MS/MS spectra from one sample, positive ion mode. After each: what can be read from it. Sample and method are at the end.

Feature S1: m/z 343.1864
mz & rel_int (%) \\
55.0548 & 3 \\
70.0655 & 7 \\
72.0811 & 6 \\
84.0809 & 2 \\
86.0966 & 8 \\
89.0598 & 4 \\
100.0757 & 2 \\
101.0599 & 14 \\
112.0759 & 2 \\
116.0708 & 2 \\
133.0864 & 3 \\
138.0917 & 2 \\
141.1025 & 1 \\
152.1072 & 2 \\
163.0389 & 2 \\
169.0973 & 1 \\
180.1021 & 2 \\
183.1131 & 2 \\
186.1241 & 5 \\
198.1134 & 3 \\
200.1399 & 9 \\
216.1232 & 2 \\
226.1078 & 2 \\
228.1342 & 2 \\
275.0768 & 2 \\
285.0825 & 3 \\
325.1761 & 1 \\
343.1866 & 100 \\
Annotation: Best ion formula, uncertain: C16H27N2O6+. Another ion of the same compound would help confirm this. Elutes at 2.1 min.
Assigned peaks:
  m/z 55.0548 C4H7+
  m/z 70.0655 C4H8N+
  m/z 72.0811 C4H10N+
  m/z 84.0809 C5H10N+
  m/z 86.0966 C5H12N+
  m/z 89.0598 C4H9O2+
  m/z 100.0757 C5H10NO+
  m/z 101.0599 C5H9O2+
  m/z 112.0759 C6H10NO+
  m/z 116.0708 C5H10NO2+
  m/z 133.0864 C6H13O3+
  m/z 138.0917 C8H12NO+
  m/z 141.1025 C7H13N2O+
  m/z 152.1072 C9H14NO+ (loss of C7H13NO5)
  m/z 163.0389 C9H7O3+ (loss of C7H20N2O3)
  m/z 169.0973 C8H13N2O2+ (loss of C8H14O4)
  m/z 180.1021 C10H14NO2+ (loss of C6H13NO4)
  m/z 183.1131 C9H15N2O2+ (loss of C7H12O4)
  m/z 198.1134 C10H16NO3+ (loss of C6H11NO3)
  m/z 216.1232 C10H18NO4+ (loss of C6H9NO2)
  m/z 226.1078 C11H16NO4+ (loss of C5H11NO2)
  m/z 325.1761 C16H25N2O5+ (loss of H2O)
  m/z 343.1866 precursor

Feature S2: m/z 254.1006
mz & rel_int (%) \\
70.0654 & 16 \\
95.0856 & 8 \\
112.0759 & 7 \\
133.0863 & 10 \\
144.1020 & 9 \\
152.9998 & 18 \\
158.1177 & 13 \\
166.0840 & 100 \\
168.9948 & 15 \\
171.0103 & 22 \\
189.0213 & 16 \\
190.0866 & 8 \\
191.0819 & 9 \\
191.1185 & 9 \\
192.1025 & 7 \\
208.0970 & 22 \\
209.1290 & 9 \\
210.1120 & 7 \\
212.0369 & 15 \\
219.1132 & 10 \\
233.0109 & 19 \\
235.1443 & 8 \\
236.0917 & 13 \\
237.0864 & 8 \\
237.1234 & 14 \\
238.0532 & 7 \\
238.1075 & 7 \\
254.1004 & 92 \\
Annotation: The ion is C10H17NNaO5+. Another ion of the same compound would help confirm this. Elutes at 2.0 min.

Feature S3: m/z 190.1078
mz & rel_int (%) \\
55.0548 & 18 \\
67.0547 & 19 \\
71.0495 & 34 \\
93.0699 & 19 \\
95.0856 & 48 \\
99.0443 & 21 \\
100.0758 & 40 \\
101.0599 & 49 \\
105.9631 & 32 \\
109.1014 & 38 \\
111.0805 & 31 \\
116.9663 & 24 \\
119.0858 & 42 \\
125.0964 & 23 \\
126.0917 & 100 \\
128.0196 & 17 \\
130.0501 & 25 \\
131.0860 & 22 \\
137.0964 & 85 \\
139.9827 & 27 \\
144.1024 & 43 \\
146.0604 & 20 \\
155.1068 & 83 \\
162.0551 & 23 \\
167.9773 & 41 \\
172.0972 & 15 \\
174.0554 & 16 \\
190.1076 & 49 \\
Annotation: Best ion formula, uncertain: C8H16NO4+. Elutes at 2.0 min.

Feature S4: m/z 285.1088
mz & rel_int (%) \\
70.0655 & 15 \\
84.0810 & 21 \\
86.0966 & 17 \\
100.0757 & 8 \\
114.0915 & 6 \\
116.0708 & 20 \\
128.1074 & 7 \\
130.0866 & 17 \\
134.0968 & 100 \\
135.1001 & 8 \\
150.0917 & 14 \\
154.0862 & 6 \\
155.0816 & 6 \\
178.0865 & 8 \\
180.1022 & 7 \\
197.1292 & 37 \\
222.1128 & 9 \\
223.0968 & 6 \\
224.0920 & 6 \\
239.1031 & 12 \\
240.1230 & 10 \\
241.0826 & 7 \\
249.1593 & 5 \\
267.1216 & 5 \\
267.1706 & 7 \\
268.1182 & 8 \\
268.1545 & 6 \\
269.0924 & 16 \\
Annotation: Neutral losses: CH2O2 to 239.1031. Formula candidates: C12H17N2O6+ 0.70. If right, neutral C12H16N2O6, [M+H]+. If C12H17N2O6+: fragments: 241.0826 C10H13N2O5+, 239.1031 C11H15N2O4+, 224.0920 C11H14NO4+, 197.1292 C10H17N2O2+, 180.1022 C10H14NO2+, 178.0865 C10H12NO2+, 155.0816 C7H11N2O2+, 154.0862 C8H12NO2+, 150.0917 C9H12NO+, 134.0968 C9H12N+, 130.0866 C6H12NO2+, 128.1074 C7H14NO+, 116.0708 C5H10NO2+, 114.0915 C6H12NO+, 100.0757 C5H10NO+, 86.0966 C5H12N+, 84.0810 C5H10N+, 70.0655 C4H8N+. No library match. Elutes at 2.1 min.

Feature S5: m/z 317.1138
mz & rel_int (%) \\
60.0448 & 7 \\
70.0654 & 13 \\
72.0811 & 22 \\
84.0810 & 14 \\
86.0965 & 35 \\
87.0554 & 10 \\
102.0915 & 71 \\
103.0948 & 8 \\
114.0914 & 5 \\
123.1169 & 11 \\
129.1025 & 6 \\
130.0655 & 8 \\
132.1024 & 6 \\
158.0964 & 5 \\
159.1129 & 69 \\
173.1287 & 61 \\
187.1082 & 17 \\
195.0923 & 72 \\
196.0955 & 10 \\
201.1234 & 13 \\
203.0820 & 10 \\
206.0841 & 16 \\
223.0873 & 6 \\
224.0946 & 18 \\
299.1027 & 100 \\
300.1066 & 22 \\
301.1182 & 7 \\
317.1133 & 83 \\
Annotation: Best ion formula, uncertain: C16H17N2O5+. Elutes at 2.1 min.

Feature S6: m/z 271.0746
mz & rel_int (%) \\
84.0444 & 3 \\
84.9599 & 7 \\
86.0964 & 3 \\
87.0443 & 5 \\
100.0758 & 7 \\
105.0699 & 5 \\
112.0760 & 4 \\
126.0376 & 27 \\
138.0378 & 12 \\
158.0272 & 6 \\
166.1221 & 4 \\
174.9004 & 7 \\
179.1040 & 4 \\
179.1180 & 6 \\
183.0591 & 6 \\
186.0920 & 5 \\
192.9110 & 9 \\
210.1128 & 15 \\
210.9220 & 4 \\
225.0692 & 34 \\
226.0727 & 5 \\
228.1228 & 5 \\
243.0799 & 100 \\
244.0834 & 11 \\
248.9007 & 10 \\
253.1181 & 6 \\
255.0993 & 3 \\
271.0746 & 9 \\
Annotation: Best ion formula, uncertain: C11H15N2O4S+. Elutes at 1.5 min.
Assigned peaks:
  m/z 87.0443 C4H7O2+ (loss of C7H8N2O2S)
  m/z 100.0758 C5H10NO+ (loss of C6H5NO3S)
  m/z 105.0699 C8H9+ (loss of C3H6N2O4S)
  m/z 126.0376 C6H8NS+ (loss of C5H7NO4)
  m/z 138.0378 C7H8NS+ (loss of C4H7NO4)
  m/z 158.0272 C6H8NO2S+ (loss of C5H7NO2)
  m/z 179.1180 C10H15N2O+ (loss of CO3S)
  m/z 183.0591 C8H11N2OS+ (loss of C3H4O3)
  m/z 225.0692 C10H13N2O2S+ (loss of CH2O2)
  m/z 243.0799 C10H15N2O3S+ (loss of CO)
  m/z 271.0746 precursor

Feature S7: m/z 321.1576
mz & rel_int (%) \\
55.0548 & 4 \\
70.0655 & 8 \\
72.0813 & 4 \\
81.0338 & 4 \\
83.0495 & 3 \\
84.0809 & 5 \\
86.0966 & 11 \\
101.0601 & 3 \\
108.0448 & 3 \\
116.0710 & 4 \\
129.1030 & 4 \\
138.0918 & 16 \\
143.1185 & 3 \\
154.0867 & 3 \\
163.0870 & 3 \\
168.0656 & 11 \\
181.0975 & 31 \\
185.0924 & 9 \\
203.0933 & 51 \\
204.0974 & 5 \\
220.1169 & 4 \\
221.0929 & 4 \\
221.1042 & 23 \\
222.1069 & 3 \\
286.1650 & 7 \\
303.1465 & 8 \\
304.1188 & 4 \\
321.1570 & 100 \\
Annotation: Neutral losses: H2O to 303.1465. Fragments with one fitting formula: 168.0656 C8H10NO3+, 154.0867 C8H12NO2+, 143.1185 C7H15N2O+, 138.0918 C8H12NO+, 129.1030 C6H13N2O+, 116.0710 C5H10NO2+, 108.0448 C6H6NO+, 101.0601 C5H9O2+, 86.0966 C5H12N+, 84.0809 C5H10N+, 83.0495 C5H7O+, 81.0338 C5H5O+, 72.0813 C4H10N+, 70.0655 C4H8N+, 55.0548 C4H7+. No confident formula. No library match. Elutes at 2.2 min.

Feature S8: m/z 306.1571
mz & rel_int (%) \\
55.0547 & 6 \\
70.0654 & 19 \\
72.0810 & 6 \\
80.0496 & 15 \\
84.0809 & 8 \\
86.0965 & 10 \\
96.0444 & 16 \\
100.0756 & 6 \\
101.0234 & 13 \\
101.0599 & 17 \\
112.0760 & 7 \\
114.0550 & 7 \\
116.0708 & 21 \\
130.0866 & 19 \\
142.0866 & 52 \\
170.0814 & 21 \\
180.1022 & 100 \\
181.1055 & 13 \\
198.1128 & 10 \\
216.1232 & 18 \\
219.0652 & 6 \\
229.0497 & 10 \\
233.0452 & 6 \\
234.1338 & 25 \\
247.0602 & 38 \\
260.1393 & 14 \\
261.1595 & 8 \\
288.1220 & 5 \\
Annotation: Fragments with one fitting formula: 170.0814 C8H12NO3+, 142.0866 C7H12NO2+, 130.0866 C6H12NO2+, 116.0708 C5H10NO2+, 114.0550 C5H8NO2+, 112.0760 C6H10NO+, 101.0599 C5H9O2+, 101.0234 C4H5O3+, 100.0756 C5H10NO+, 96.0444 C5H6NO+, 86.0965 C5H12N+, 84.0809 C5H10N+, 80.0496 C5H6N+, 72.0810 C4H10N+, 70.0654 C4H8N+, 55.0547 C4H7+. No confident formula. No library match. Elutes at 2.4 min.

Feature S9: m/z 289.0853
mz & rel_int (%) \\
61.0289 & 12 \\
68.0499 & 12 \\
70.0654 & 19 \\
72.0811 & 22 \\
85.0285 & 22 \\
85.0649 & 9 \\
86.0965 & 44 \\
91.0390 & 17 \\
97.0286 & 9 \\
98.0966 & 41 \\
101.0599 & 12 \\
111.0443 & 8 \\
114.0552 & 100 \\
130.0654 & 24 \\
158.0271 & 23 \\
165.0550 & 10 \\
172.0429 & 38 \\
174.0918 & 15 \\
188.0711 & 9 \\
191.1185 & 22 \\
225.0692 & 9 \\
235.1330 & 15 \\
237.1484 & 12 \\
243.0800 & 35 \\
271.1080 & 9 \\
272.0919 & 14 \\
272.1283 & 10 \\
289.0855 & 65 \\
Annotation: Likely formula C11H16N2O5S ([M+H]+, ion C11H17N2O5S+). Elutes at 2.3 min.
Assigned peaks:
  m/z 61.0289 C2H5O2+
  m/z 68.0499 C4H6N+
  m/z 70.0654 C4H8N+
  m/z 72.0811 C4H10N+
  m/z 85.0285 C4H5O2+
  m/z 85.0649 C5H9O+
  m/z 86.0965 C5H12N+
  m/z 91.0390 C3H7O3+ (loss of C8H10N2O2S)
  m/z 97.0286 C5H5O2+ (loss of C6H12N2O3S)
  m/z 98.0966 C6H12N+ (loss of C5H5NO5S)
  m/z 101.0599 C5H9O2+ (loss of C6H8N2O3S)
  m/z 111.0443 C6H7O2+ (loss of C5H10N2O3S)
  m/z 114.0552 C5H8NO2+ (loss of C6H9NO3S)
  m/z 130.0654 C9H8N+ (loss of C2H9NO5S)
  m/z 158.0271 C6H8NO2S+ (loss of C5H9NO3)
  m/z 165.0550 C9H9O3+ (loss of C2H8N2O2S)
  m/z 172.0429 C7H10NO2S+ (loss of C4H7NO3)
  m/z 188.0711 C11H10NO2+ (loss of H7NO3S)
  m/z 191.1185 C11H15N2O+ (loss of H2O4S)
  m/z 225.0692 C10H13N2O2S+ (loss of CH2O2 + H2O)
  m/z 243.0800 C10H15N2O3S+ (loss of CH2O2)
  m/z 289.0855 precursor

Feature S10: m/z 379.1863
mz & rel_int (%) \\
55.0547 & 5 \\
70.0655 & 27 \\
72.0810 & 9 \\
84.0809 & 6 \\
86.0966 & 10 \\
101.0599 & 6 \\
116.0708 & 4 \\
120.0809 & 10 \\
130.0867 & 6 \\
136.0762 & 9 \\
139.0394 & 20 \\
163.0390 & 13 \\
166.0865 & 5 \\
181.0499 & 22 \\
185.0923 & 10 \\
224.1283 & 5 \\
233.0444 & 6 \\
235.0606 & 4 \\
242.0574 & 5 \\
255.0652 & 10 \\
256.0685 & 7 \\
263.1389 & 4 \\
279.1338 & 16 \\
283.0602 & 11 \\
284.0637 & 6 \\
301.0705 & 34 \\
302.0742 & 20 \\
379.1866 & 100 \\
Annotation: Fragments with one fitting formula: 139.0394 C7H7O3+, 136.0762 C8H10NO+, 130.0867 C6H12NO2+, 120.0809 C8H10N+, 116.0708 C5H10NO2+, 101.0599 C5H9O2+, 86.0966 C5H12N+, 84.0809 C5H10N+, 72.0810 C4H10N+, 70.0655 C4H8N+, 55.0547 C4H7+. No confident formula. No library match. Elutes at 2.3 min.

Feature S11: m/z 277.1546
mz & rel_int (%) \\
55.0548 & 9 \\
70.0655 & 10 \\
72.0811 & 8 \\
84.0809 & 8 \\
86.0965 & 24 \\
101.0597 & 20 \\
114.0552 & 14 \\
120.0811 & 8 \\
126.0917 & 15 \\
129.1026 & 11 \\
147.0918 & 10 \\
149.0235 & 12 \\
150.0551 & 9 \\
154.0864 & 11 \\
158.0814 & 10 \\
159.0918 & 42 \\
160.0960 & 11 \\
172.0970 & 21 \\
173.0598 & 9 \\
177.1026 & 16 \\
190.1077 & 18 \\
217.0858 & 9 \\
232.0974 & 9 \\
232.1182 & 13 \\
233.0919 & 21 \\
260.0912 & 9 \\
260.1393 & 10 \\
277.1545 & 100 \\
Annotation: Best ion formula, uncertain: C15H21N2O3+. Elutes at 2.0 min.
Assigned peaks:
  m/z 55.0548 C4H7+
  m/z 70.0655 C4H8N+
  m/z 72.0811 C4H10N+
  m/z 84.0809 C5H10N+ (loss of C10H11NO3)
  m/z 86.0965 C5H12N+ (loss of C10H9NO3)
  m/z 101.0597 C5H9O2+ (loss of C10H12N2O)
  m/z 114.0552 C5H8NO2+ (loss of C10H13NO)
  m/z 120.0811 C8H10N+ (loss of C7H11NO3)
  m/z 126.0917 C7H12NO+ (loss of C8H9NO2)
  m/z 129.1026 C6H13N2O+ (loss of C9H8O2)
  m/z 147.0918 C9H11N2+ (loss of C6H10O3)
  m/z 149.0235 C8H5O3+ (loss of C7H16N2)
  m/z 150.0551 C8H8NO2+ (loss of C7H13NO)
  m/z 154.0864 C8H12NO2+ (loss of C7H9NO)
  m/z 158.0814 C7H12NO3+ (loss of C8H9N)
  m/z 159.0918 C10H11N2+ (loss of C5H10O3)
  m/z 172.0970 C8H14NO3+ (loss of C7H7N)
  m/z 173.0598 C11H9O2+ (loss of C4H12N2O)
  m/z 177.1026 C10H13N2O+ (loss of C5H8O2)
  m/z 217.0858 C13H13O3+ (loss of C2H8N2)
  m/z 232.0974 C13H14NO3+ (loss of C2H7N)
  m/z 233.0919 C12H13N2O3+ (loss of C3H8)
  m/z 277.1545 precursor
Chance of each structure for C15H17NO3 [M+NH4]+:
  Ilepcimide, O=C(C=Cc1ccc2c(c1)OCO2)N1CCCCC1, p=0.10
  something else, p=0.90

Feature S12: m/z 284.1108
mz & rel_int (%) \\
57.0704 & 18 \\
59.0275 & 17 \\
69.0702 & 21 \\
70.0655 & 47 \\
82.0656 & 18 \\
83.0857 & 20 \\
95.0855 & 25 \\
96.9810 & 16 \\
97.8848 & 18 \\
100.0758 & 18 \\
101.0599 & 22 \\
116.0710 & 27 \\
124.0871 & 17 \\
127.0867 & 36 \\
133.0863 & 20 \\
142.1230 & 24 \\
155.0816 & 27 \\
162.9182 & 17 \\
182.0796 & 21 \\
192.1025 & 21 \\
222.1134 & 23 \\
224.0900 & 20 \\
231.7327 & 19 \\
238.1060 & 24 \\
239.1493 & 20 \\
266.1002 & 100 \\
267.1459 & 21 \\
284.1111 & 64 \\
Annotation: Best ion formula, uncertain: C11H19NNaO6+. Elutes at 1.6 min.
Assigned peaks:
  m/z 57.0704 C4H9+
  m/z 69.0702 C5H9+
  m/z 70.0655 C4H8N+
  m/z 82.0656 C5H8N+
  m/z 83.0857 C6H11+
  m/z 95.0855 C7H11+ (loss of C4H8NNaO6)
  m/z 100.0758 C5H10NO+ (loss of C6H9NaO5)
  m/z 101.0599 C5H9O2+ (loss of C6H10NNaO4)
  m/z 116.0710 C5H10NO2+ (loss of C6H9NaO4)
  m/z 133.0863 C6H13O3+ (loss of C5H6NNaO3)
  m/z 142.1230 C8H16NO+ (loss of C3H3NaO5)
  m/z 182.0796 C7H13NNaO3+ (loss of C4H6O3)
  m/z 192.1025 C11H14NO2+ (loss of H5NaO4)
  m/z 224.0900 C9H15NNaO4+ (loss of C2H4O2)
  m/z 238.1060 C10H17NNaO4+ (loss of CH2O2)
  m/z 266.1002 C11H17NNaO5+ (loss of H2O)
  m/z 284.1111 precursor

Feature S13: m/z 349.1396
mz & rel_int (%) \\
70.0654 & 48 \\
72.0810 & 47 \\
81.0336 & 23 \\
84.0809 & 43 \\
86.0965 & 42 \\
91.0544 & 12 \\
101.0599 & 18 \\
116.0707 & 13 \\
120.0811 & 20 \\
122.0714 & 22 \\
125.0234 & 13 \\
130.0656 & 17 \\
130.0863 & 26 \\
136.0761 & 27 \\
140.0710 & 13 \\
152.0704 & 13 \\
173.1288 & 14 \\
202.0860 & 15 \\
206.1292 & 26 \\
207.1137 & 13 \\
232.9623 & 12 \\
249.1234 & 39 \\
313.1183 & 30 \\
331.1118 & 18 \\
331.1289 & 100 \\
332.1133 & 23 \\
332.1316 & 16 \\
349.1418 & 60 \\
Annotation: Likely formula C17H20N2O6 ([M+H]+, ion C17H21N2O6+). Elutes at 2.1 min.
Assigned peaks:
  m/z 70.0654 C4H8N+
  m/z 72.0810 C4H10N+
  m/z 81.0336 C5H5O+
  m/z 84.0809 C5H10N+
  m/z 86.0965 C5H12N+
  m/z 91.0544 C7H7+
  m/z 101.0599 C5H9O2+
  m/z 116.0707 C5H10NO2+
  m/z 120.0811 C8H10N+
  m/z 125.0234 C6H5O3+
  m/z 130.0656 C9H8N+
  m/z 130.0863 C6H12NO2+
  m/z 136.0761 C8H10NO+
  m/z 140.0710 C7H10NO2+
  m/z 152.0704 C8H10NO2+ (loss of C9H11NO4)
  m/z 202.0860 C12H12NO2+ (loss of C5H9NO4)
  m/z 207.1137 C11H15N2O2+ (loss of C6H6O4)
  m/z 249.1234 C13H17N2O3+ (loss of C4H4O3)
  m/z 313.1183 C17H17N2O4+ (loss of 2 H2O)
  m/z 331.1289 C17H19N2O5+ (loss of H2O)
  m/z 332.1133 C17H18NO6+ (loss of NH3)
  m/z 349.1418 precursor

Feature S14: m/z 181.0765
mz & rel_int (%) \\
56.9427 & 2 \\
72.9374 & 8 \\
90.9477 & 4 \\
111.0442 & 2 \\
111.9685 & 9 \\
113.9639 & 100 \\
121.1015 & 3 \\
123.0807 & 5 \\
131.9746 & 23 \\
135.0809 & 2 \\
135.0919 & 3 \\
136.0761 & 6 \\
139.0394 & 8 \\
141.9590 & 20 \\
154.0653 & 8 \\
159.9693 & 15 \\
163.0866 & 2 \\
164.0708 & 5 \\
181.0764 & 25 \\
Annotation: No confident formula. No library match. Elutes at 2.5 min.

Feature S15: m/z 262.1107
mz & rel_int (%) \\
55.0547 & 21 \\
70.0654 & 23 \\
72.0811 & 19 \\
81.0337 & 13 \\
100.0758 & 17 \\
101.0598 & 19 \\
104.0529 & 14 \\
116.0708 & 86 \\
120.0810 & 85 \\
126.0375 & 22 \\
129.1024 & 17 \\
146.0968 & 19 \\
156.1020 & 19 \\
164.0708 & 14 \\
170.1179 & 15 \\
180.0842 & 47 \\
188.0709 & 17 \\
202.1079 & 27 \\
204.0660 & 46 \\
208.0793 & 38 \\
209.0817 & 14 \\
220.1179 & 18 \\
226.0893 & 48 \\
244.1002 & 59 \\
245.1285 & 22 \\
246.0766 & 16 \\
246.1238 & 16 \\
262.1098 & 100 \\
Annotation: Neutral losses: H2O to 244.1002, 2 H2O to 226.0893, 3 H2O to 208.0793. Formula candidates: C11H20NO4S+ 0.89. If right, neutral C11H19NO4S, [M+H]+. If C11H20NO4S+: fragments: 244.1002 C11H18NO3S+, 226.0893 C11H16NO2S+, 208.0793 C11H14NOS+, 202.1079 C9H16NO4+, 180.0842 C10H14NS+, 170.1179 C9H16NO2+, 164.0708 C9H10NO2+, 156.1020 C8H14NO2+, 146.0968 C10H12N+, 126.0375 C6H8NS+, 120.0810 C8H10N+, 116.0708 C5H10NO2+, 104.0529 C4H10NS+, 101.0598 C5H9O2+, 100.0758 C5H10NO+, 81.0337 C5H5O+, 72.0811 C4H10N+, 70.0654 C4H8N+, 55.0547 C4H7+. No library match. Elutes at 1.9 min.
